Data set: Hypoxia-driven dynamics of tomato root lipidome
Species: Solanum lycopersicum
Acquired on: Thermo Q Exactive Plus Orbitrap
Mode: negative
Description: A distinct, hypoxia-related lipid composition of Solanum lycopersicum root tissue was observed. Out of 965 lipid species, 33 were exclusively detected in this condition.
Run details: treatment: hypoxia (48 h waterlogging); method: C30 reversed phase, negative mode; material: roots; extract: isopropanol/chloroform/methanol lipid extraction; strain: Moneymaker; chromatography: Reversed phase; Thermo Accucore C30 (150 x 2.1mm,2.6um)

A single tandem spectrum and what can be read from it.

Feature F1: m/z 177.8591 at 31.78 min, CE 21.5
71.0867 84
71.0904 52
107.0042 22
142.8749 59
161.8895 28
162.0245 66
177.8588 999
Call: Reads as inorganic or metal-containing ion. A better scan would help confirm this. Estimated probability 0.78.
